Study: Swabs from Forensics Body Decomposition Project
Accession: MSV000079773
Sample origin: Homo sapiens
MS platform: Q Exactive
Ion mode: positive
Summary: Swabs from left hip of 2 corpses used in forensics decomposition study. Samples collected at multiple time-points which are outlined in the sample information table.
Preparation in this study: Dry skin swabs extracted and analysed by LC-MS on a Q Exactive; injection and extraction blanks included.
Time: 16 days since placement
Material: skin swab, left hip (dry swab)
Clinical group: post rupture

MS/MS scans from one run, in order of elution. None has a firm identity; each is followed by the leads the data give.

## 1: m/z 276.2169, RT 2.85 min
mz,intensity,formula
276.2169,100,precursor
118.0864,55,C5H12NO2+ (loss of C9H18O2)
164.0917,24,C6H14NO4+ (loss of C8H16)
86.0969,17,C5H12N+ (loss of C9H18O4)
135.1168,11,C10H15+ (loss of C4H15NO4)
190.1226,9,
208.1331,8,
146.0811,8,C6H12NO3+ (loss of C8H18O)
93.0703,6,C7H9+ (loss of C7H21NO4)
107.0858,6,C8H11+ (loss of C6H19NO4)
217.0888,5,
232.1906,4,C12H26NO3+ (loss of C2H4O)
95.0859,4,C7H11+ (loss of C7H19NO4)
79.0548,4,C6H7+ (loss of C8H23NO4)
81.0704,3,C6H9+ (loss of C8H21NO4)
186.1849,3,C11H24NO+ (loss of C3H6O3)
100.0761,3,C5H10NO+ (loss of C9H20O3)
119.0909,3,
84.0812,3,C5H10N+ (loss of C9H20O4)
137.0456,2,
105.0700,2,C8H9+ (loss of C6H21NO4)
91.0547,2,C7H7+ (loss of C7H23NO4)
88.0762,2,C4H10NO+ (loss of C10H20O3)
102.0552,2,
258.2063,2,
139.0752,2,
133.1010,2,
165.0945,2,
Result: Likely formula C14H30NO4 ([M]+, ion C14H30NO4+).
Possible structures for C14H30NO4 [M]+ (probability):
  CCCCCCCC[N+](CCO)(CCO)CC(=O)O (in silico) 22%
  other 78%

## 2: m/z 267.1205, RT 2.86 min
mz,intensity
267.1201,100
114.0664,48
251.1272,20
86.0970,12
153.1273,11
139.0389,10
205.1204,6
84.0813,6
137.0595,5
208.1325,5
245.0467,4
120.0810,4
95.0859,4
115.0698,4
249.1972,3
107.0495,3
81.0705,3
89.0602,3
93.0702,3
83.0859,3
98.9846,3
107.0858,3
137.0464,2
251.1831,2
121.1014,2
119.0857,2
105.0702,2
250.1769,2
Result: Small ions: 120.0810 C8H10N+, 107.0858 C8H11+, 95.0859 C7H11+, 93.0702 C7H9+, 89.0602 C4H9O2+, 86.0970 C5H12N+, 84.0813 C5H10N+, 83.0859 C6H11+, 81.0705 C6H9+. Often a marker: 86.0970 (leucine or isoleucine immonium); isomers are possible. No formula scored well. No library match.

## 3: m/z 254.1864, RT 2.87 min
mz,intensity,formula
254.1862,100,precursor
141.1273,28,C9H17O+ (loss of C4H7N3O)
114.0664,22,C4H8N3O+ (loss of C9H16O)
220.1693,16,
85.0653,14,C5H9O+ (loss of C8H15N3O)
237.1959,12,
95.0859,11,C7H11+ (loss of C6H13N3O2)
208.1446,9,C11H18N3O+ (loss of C2H6O)
86.0969,8,C5H12N+ (loss of C8H12N2O2)
210.1608,6,C11H20N3O+ (loss of C2H4O)
84.0813,5,C5H10N+ (loss of C8H14N2O2)
206.1570,5,
81.0705,4,C6H9+ (loss of C7H15N3O2)
164.1092,3,
223.1800,3,
178.1251,3,
142.1308,3,
109.1015,3,C8H13+ (loss of C5H11N3O2)
238.1833,3,
93.0713,2,
195.1405,2,
107.0858,2,C8H11+ (loss of C5H13N3O2)
79.0548,2,C6H7+ (loss of C7H17N3O2)
100.0761,2,C5H10NO+ (loss of C8H14N2O)
192.1412,2,
113.0977,2,
238.1476,2,
97.1016,2,C7H13+ (loss of C6H11N3O2)
Result: Best ion formula, uncertain: C13H24N3O2+. This scan alone may not settle the call.

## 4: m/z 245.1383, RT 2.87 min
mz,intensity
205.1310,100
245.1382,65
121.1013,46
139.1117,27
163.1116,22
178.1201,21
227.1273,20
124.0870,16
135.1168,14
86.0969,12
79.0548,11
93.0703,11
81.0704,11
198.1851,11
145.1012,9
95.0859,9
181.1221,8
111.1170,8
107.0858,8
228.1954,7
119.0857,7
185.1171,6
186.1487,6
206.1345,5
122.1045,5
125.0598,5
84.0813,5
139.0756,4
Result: Losses from the precursor: H2O to 227.1273. Small ions: 135.1168 C10H15+, 124.0870 C6H10N3+, 121.1013 C9H13+, 111.1170 C8H15+, 107.0858 C8H11+, 95.0859 C7H11+, 93.0703 C7H9+, 86.0969 C5H12N+, 81.0704 C6H9+, 79.0548 C6H7+. No formula scored well. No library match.

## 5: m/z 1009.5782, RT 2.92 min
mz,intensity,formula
1009.5753,100,precursor
81.0340,12,C5H5O+
79.0548,8,C6H7+
105.0702,6,C8H9+
95.0495,6,C6H7O+
131.0855,6,C10H11+
91.0547,5,C7H7+
83.0497,5,C5H7O+
81.0704,4,C6H9+
93.0703,4,C7H9+
107.0495,4,C7H7O+
119.0856,4,C9H11+
117.0700,3,C9H9+
97.0651,3,C6H9O+
95.0860,3,C7H11+
107.0859,3,C8H11+
129.0697,3,C10H9+
157.1011,2,C12H13+
123.0807,2,C8H11O+
133.1012,2,C10H13+
125.0597,2,C7H9O2+
133.0647,2,C9H9O+
149.0959,2,C10H13O+
145.1014,2,C11H13+
147.0822,2,
151.0756,2,C9H11O2+
121.0649,2,C8H9O+
121.1013,2,C9H13+
Result: Tentatively OCCOCCOCCOCCOCCOCCOCCOCCOCCOCCOCCOCCOCCOCCOCCOCCOCCOCCOCCOCCOCCOCCO (C44H90O23, [M+Na]+). This ion alone may not settle the call.

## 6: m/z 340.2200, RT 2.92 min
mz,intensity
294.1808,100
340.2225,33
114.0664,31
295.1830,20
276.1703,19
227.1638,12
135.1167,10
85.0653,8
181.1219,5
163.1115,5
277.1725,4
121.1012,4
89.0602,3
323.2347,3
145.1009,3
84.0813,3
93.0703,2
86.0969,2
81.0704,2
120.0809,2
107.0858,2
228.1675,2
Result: Small ions: 135.1167 C10H15+, 85.0653 C5H9O+. No formula scored well. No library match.

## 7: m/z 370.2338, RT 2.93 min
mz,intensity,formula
370.2325,100,precursor
89.0602,62,
324.1912,56,C16H26N3O4+ (loss of C2H6O)
278.1859,47,C15H24N3O2+ (loss of C3H8O3)
306.1808,38,C16H24N3O3+ (loss of C2H8O2)
133.0859,37,
114.0664,35,C4H8N3O+
87.0445,21,C4H7O2+
193.1221,14,C12H17O2+ (loss of C6H15N3O3)
177.1120,14,
325.1944,13,
211.1324,12,C12H19O3+ (loss of C6H13N3O2)
168.0766,11,C7H10N3O2+
307.1836,10,
279.1890,9,
115.0758,8,C6H11O2+
86.0969,7,C5H12N+
147.1167,7,C11H15+
81.0340,5,C5H5O+
102.0678,5,
80.0549,5,
248.1753,5,C14H22N3O+ (loss of C4H10O4)
150.0660,4,C7H8N3O+
288.1701,4,C16H22N3O2+ (loss of C2H10O3)
280.1647,4,C14H22N3O3+ (loss of C4H10O2)
352.2193,4,
83.0860,4,C6H11+
119.0856,4,C9H11+
Result: Best ion formula, uncertain: C18H32N3O5+.

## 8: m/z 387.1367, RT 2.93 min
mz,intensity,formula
178.0319,100,C9H8NOS+
179.0352,12,
296.0735,12,C17H14NO2S+ (loss of C3H9NO2)
387.1336,11,precursor
150.0371,8,C8H8NS+
356.0946,8,C19H18NO4S+ (loss of CH5N)
89.0602,7,
207.0583,5,C10H11N2OS+ (loss of C10H12O3)
133.0859,4,
86.0969,4,
180.0270,3,
192.0476,3,
123.0441,3,
297.0768,3,
298.0907,3,
357.0976,2,
Result: Likely CNCCN1C(=O)C(OC(C)=O)C(c2ccc(O)cc2)Sc2ccccc21 (C20H22N2O4S, [M+H]+). Class: Benzothiazepines.
Possible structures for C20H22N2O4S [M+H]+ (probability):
  CNCCN1C(=O)C(OC(C)=O)C(c2ccc(O)cc2)Sc2ccccc21 74%
  other 26%

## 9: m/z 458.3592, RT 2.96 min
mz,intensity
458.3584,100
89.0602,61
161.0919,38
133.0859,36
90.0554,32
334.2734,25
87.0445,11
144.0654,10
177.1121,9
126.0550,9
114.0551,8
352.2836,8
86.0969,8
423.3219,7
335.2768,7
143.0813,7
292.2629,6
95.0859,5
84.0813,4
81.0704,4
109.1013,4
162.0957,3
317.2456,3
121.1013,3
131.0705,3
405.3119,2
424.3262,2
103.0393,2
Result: Losses from the precursor: H2O + NH3 to 423.3219. Small ions: 161.0919 C6H13N2O3+, 144.0654 C6H10NO3+, 143.0813 C6H11N2O2+, 114.0551 C5H8NO2+, 109.1013 C8H13+, 95.0859 C7H11+, 90.0554 C3H8NO2+, 89.0602 C4H9O2+, 87.0445 C4H7O2+, 86.0969 C5H12N+, 84.0813 C5H10N+, 81.0704 C6H9+. Often a marker: 89.0602 (polyethylene glycol unit); isomers are possible. Formula candidates: C24H48N3O5+ 0.24. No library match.

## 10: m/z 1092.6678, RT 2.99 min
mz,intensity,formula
89.0601,100,C4H9O2+
133.0859,61,C6H13O3+
87.0445,31,C4H7O2+
177.1119,15,C8H17O4+
81.0340,8,C5H5O+
131.0703,7,C6H11O3+
79.0548,5,C6H7+
95.0495,5,C6H7O+
91.0546,4,
175.0962,4,
117.0912,4,
134.0892,4,
131.0852,4,
90.0634,4,
113.0599,3,
83.0497,3,
105.0701,3,
447.3466,3,
81.0704,3,
93.0703,2,
107.0705,2,
107.0494,2,
95.0859,2,
97.0652,2,
221.1375,2,
Result: Tentatively OCCOCCOCCOCCOCCOCCOCCOCCOCCOCCOCCOCCOCCOCCOCCOCCOCCOCCOCCOCCOCCOCCOCCOCCO (C48H98O25, [M+NH4]+).
Possible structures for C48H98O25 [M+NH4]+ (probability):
  OCCOCCOCCOCCOCCOCCOCCOCCOCCOCCOCCOCCOCCOCCOCCOCCOCCOCCOCCOCCOCCOCCOCCOCCO 69%
  other 31%

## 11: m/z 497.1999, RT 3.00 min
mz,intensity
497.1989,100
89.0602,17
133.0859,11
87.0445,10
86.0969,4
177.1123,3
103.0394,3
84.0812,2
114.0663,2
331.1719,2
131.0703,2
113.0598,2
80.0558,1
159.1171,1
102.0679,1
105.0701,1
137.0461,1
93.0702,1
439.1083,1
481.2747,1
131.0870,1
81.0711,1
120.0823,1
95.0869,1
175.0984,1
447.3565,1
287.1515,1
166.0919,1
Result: Small ions: 159.1171 C12H15+, 105.0701 C8H9+, 103.0394 C4H7O3+, 93.0702 C7H9+, 89.0602 C4H9O2+, 87.0445 C4H7O2+, 86.0969 C5H12N+, 84.0812 C5H10N+. Often a marker: 89.0602 (polyethylene glycol unit), 86.0969 (leucine or isoleucine immonium); isomers are possible. No formula scored well. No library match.

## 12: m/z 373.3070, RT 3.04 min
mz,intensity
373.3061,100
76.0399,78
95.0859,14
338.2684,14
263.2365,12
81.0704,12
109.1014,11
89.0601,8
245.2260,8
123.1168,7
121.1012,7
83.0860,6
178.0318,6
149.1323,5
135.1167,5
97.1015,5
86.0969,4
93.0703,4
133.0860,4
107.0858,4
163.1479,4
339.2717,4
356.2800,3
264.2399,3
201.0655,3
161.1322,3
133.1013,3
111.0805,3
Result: Formula candidates: C20H41N2O4+ 0.85. Top candidate: [M+H]+ of C20H40N2O4. Assuming C20H41N2O4+: fragment formulas: 356.2800 C20H38NO4+, 338.2684 C20H36NO3+, 263.2365 C18H31O+, 245.2260 C18H29+, 163.1479 C12H19+, 149.1323 C11H17+, 135.1167 C10H15+, 123.1168 C9H15+, 121.1012 C9H13+, 109.1014 C8H13+, 107.0858 C8H11+, 97.1015 C7H13+, 95.0859 C7H11+, 93.0703 C7H9+, 86.0969 C5H12N+, 83.0860 C6H11+, 81.0704 C6H9+, 76.0399 C2H6NO2+. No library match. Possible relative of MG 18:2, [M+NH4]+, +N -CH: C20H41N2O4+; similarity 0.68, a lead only.

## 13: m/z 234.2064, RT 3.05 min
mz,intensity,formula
234.2060,100,precursor
186.1851,37,C11H24NO+ (loss of CH4O2)
122.0812,7,C4H12NO3+ (loss of C8H16)
187.1884,5,
88.0761,4,C4H10NO+ (loss of C8H18O2)
120.0809,3,
118.0863,3,C5H12NO2+ (loss of C7H16O)
216.1954,2,C12H26NO2+ (loss of H2O)
166.0861,2,
86.0605,1,
Result: Tentatively N,N-bis(2-hydroxyethyl)octan-1-amine oxide, CCCCCCCC[N+]([O-])(CCO)CCO (C12H27NO3, [M+H]+).
Possible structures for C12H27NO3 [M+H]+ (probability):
  N,N-bis(2-hydroxyethyl)octan-1-amine oxide, CCCCCCCC[N+]([O-])(CCO)CCO 54%
  CCCCC(CC)C[N+]([O-])(CCO)CCO (in silico) 4%
  other 42%

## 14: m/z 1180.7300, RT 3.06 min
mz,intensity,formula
89.0602,100,C4H9O2+
133.0859,61,C6H13O3+
87.0445,32,C4H7O2+
177.1120,15,C8H17O4+
81.0340,12,C5H5O+
95.0495,8,C6H7O+
79.0548,8,C6H7+
131.0704,7,C6H11O3+
131.0854,6,C10H11+
105.0702,6,C8H9+
91.0546,6,C7H7+
83.0496,5,C5H7O+
175.0963,5,C8H15O4+
93.0703,5,C7H9+
117.0912,4,C6H13O2+
81.0704,4,C6H9+
119.0857,4,
113.0598,4,
107.0495,3,
117.0700,3,
134.0891,3,
97.0651,3,
107.0705,3,
90.0635,3,
107.0857,3,
123.0804,3,
95.0860,3,
447.3471,3,
Result: Tentatively OCCOCCOCCOCCOCCOCCOCCOCCOCCOCCOCCOCCOCCOCCOCCOCCOCCOCCOCCOCCOCCOCCOCCOCCOCCOCCO (C52H106O27, [M+NH4]+).
Possible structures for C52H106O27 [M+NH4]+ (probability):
  OCCOCCOCCOCCOCCOCCOCCOCCOCCOCCOCCOCCOCCOCCOCCOCCOCCOCCOCCOCCOCCOCCOCCOCCOCCOCCO 52%
  other 48%

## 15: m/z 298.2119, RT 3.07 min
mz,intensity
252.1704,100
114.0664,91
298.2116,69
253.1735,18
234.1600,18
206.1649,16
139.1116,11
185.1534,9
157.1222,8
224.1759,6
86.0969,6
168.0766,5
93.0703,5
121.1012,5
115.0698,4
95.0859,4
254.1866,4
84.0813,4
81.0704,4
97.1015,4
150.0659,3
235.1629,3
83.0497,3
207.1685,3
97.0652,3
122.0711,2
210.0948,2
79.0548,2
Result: Losses from the precursor: C2H6O to 252.1704. Formula candidates: C15H28N3O3+ 0.89. Top candidate: [M+H]+ of C15H27N3O3. Assuming C15H28N3O3+: main product ions: 252.1704 C13H22N3O2+, 234.1600 C13H20N3O+, 224.1759 C12H22N3O+, 206.1649 C12H20N3+, 185.1534 C11H21O2+, 168.0766 C7H10N3O2+, 157.1222 C9H17O2+, 139.1116 C9H15O+, 121.1012 C9H13+, 114.0664 C4H8N3O+, 93.0703 C7H9+, 86.0969 C5H12N+. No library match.

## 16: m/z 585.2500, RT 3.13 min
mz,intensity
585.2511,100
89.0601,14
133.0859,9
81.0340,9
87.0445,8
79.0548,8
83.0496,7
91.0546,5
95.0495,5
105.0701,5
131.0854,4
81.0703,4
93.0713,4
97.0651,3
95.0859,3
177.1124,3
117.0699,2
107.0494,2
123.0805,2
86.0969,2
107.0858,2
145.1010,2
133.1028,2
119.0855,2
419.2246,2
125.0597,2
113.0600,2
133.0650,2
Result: Small ions: 145.1010 C11H13+, 131.0854 C10H11+, 119.0855 C9H11+, 117.0699 C9H9+, 113.0600 C6H9O2+, 107.0858 C8H11+, 107.0494 C7H7O+, 105.0701 C8H9+, 97.0651 C6H9O+, 95.0859 C7H11+, 95.0495 C6H7O+, 91.0546 C7H7+, 89.0601 C4H9O2+, 87.0445 C4H7O2+, 86.0969 C5H12N+, 83.0496 C5H7O+, 81.0703 C6H9+, 81.0340 C5H5O+, 79.0548 C6H7+. Often a marker: 91.0546 (benzyl or tropylium), 89.0601 (polyethylene glycol unit), 86.0969 (leucine or isoleucine immonium); isomers are possible. Formula candidates: C23H41N2O15+ 0.43. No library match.

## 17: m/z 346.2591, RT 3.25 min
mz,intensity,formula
346.2585,100,precursor
160.1330,59,C8H18NO2+ (loss of C10H18O3)
173.1171,48,C9H17O3+ (loss of C9H19NO2)
211.1326,41,
142.1225,30,C8H16NO+
196.1330,25,
232.1540,25,C11H22NO4+ (loss of C7H14O)
139.1116,18,C9H15O+
155.1065,17,C9H15O2+ (loss of C9H21NO3)
214.1435,16,C11H20NO3+ (loss of C7H16O2)
99.0808,16,C6H11O+
293.2103,13,C18H29O3+ (loss of 2 H2O + NH3)
109.1014,12,C8H13+
160.0755,9,C10H10NO+ (loss of C8H26O4)
86.0969,8,C5H12N+
125.0961,8,C8H13O+
328.2484,8,C18H34NO4+ (loss of H2O)
193.1221,7,
95.0859,7,C7H11+
286.2374,7,C16H32NO3+ (loss of C2H4O2)
212.1358,6,
189.1120,6,C9H17O4+ (loss of C9H19NO)
81.0704,6,C6H9+
97.1015,6,C7H13+
107.0858,6,C8H11+
174.1207,6,
161.1365,6,
311.2192,6,
Result: Likely formula C18H35NO5 ([M+H]+, ion C18H36NO5+).

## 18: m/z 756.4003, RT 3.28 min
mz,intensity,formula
193.0493,100,C10H9O4+
237.0754,80,C12H13O5+
89.0601,43,C4H9O2+
81.0340,40,C5H5O+
133.0858,29,C6H13O3+
79.0547,26,C6H7+
83.0496,20,C5H7O+
95.0495,19,C6H7O+
91.0546,18,C7H7+
131.0854,18,C10H11+
105.0701,17,C8H9+
149.0231,17,C8H5O3+
81.0704,14,C6H9+
93.0702,14,C7H9+
281.1015,12,C14H17O6+
194.0527,11,
107.0494,11,C7H7O+
238.0787,11,
95.0859,11,C7H11+
117.0700,10,C9H9+
97.0651,10,C6H9O+
119.0856,9,C9H11+
123.0805,8,C8H11O+
133.1008,8,C10H13+
107.0857,8,C8H11+
109.0649,7,C7H9O+
129.0698,7,C10H9+
177.1120,7,C8H17O4+
Result: Likely formula C34H58O17 ([M+NH4]+, ion C34H62NO17+).

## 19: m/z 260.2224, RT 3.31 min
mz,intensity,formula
260.2217,100,precursor
87.0446,82,C4H7O2+ (loss of C10H23NO)
200.2007,65,C12H26NO+ (loss of C2H4O2)
201.2041,10,
88.0762,10,C4H10NO+ (loss of C10H20O2)
102.0917,7,C5H12NO+ (loss of C9H18O2)
125.0961,7,C8H13O+ (loss of C6H17NO2)
174.1851,6,C10H24NO+ (loss of C4H6O2)
88.0479,4,
86.0969,4,C5H12N+ (loss of C9H18O3)
105.0702,4,C8H9+ (loss of C6H21NO3)
81.0704,3,
95.0860,3,
84.0813,3,
185.1169,3,
107.0858,2,
109.1015,2,
189.1122,2,
Result: Likely formula C14H29NO3 ([M+H]+, ion C14H30NO3+).
Possible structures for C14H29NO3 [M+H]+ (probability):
  CCCCCCCCN(CCO)CCOC(C)=O (in silico) 15%
  other 85%
